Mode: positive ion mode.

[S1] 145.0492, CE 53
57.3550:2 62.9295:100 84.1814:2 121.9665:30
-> Ion formula probably C6H9O4+. A better scan would help confirm this. Much of the strong signal is not assigned to this ion. The spectrum may be mixed. It comes off at 1766 s.

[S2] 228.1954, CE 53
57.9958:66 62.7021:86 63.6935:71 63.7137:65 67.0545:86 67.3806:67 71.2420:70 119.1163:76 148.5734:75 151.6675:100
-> Ion formula C13H26NO2+; adduct and structure open. Much of the strong signal is not assigned to this ion. It comes off at 1770 s.

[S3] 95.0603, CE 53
54.0343:100[C3H4N+] 55.0421:3
-> Ion formula C5H7N2+; adduct and structure open. (p = 1.00). It comes off at 1766 s.

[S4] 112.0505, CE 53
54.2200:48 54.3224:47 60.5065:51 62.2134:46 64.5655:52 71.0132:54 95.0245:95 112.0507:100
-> Ion formula C4H6N3O+; adduct and structure open. A better scan would help confirm this. Much of the strong signal is not assigned to this ion. It comes off at 1763 s.

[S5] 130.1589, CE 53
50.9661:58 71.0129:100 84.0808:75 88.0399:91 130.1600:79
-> Ion formula probably C8H20N+. Much of the strong signal is not assigned to this ion. The spectrum may be mixed. It comes off at 1766 s.

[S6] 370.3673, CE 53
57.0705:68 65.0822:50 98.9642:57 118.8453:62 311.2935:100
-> Ion formula probably C23H48NO2+. Much of the strong signal is not assigned to this ion. It comes off at 1766 s.

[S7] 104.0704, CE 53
58.0656:66[C3H8N+] 59.0735:6 60.0812:100[C3H10N+] 62.0133:3 104.0710:5[precursor]
-> Ion C4H10NO2+, likely [M+H]+ of C4H9NO2; structure open. (p = 0.74) The spectrum may be mixed. It comes off at 1770 s.

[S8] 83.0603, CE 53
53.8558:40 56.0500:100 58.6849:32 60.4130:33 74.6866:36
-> Ion formula C4H7N2+; adduct and structure open. A better scan would help confirm this. Much of the strong signal is not assigned to this ion. It comes off at 1766 s.

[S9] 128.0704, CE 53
55.0548:71[C4H7+] 76.0168:41 82.0655:100[C5H8N+]
-> Ion C6H10NO2+, likely [M+H]+ of C6H9NO2; structure open. (p = 0.72). It comes off at 1763 s.
Ranked candidates for C6H9NO2 [M+H]+: 2,3,4,5-tetrahydropyridine-2-carboxylic acid, O=C(O)C1CCCC=N1 0.12 | 4-Methylene-proline, C=C1CNC(C(=O)O)C1 0.08 | 3-azabicyclo[3.1.0]hexane-2-carboxylic acid, O=C(O)C1NCC2CC21 0.06 | 2-azabicyclo[3.1.0]hexane-3-carboxylic acid, O=C(O)C1CC2CC2N1 0.03 | none of these 0.71

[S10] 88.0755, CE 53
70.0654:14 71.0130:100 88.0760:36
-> Ion formula probably C4H10NO+. Much of the strong signal is not assigned to this ion. The spectrum may be mixed. It comes off at 1770 s.

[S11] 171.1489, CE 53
55.0547:63[C4H7+] 72.0447:100[C3H6NO+] 89.0709:42[C3H9N2O+] 91.9512:54 171.1498:46[precursor]
-> Ion C9H19N2O+, likely [M+H]+ of C9H18N2O; structure open. Likely class: Organic carbonic acids and derivatives. (p = 0.88). It comes off at 1770 s.
Ranked candidates for C9H18N2O [M+H]+: 3-Cyclohexyl-1,1-dimethylurea, CN(C)C(=O)NC1CCCCC1 0.28 | 1-Cyclohexyl-3-ethylurea, CCNC(=O)NC1CCCCC1 0.05 | none of these 0.67

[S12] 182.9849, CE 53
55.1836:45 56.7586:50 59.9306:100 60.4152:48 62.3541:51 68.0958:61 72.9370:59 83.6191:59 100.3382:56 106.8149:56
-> Likely inorganic or metal-containing ion. A better scan would help confirm this. (p = 0.78). It comes off at 1766 s.

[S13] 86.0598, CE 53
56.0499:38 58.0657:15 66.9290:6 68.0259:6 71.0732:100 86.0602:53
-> Ion C4H8NO+, likely [M+H]+ of C4H7NO; structure open. It comes off at 1769 s.

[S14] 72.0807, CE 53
55.0547:86[C4H7+] 56.0499:13[C3H6N+] 57.0577:51 67.1787:14 72.0810:100[precursor]
-> Ion C4H10N+, likely [M+H]+ of C4H9N; structure open. (p = 0.85). It comes off at 1766 s.

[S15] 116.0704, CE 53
59.0165:4 60.0448:4[C2H6NO+] 70.0655:100[C4H8N+] 71.0130:29[C3H3O2+] 71.9146:5 88.0395:23[C3H6NO2+] 116.0711:14[precursor]
-> Tentatively Proline, O=C(O)C1CCCN1 (C5H9NO2, [M+H]+). Likely class: Carboxylic acids and derivatives. (p = 0.59). It comes off at 1766 s.
Ranked candidates for C5H9NO2 [M+H]+: Proline, O=C(O)C1CCCN1 0.59 | none of these 0.41

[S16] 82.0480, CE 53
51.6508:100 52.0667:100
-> Ion formula C4H5N2+; adduct and structure open. The selected precursor is its M+1 isotope peak. It comes off at 1766 s.

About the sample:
Organism or sample type: Rattus norvegicus
Mass spectrometer: Thermo Q Exactive Orbitrap
Preparation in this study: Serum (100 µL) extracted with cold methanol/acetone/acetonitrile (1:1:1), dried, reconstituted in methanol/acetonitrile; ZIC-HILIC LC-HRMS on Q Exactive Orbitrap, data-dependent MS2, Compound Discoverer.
Time: 3 weeks treatment
Health: control (group housed)
Treatment: fluoxetine
Dose: 15 mg/kg/day
Material: serum
Study: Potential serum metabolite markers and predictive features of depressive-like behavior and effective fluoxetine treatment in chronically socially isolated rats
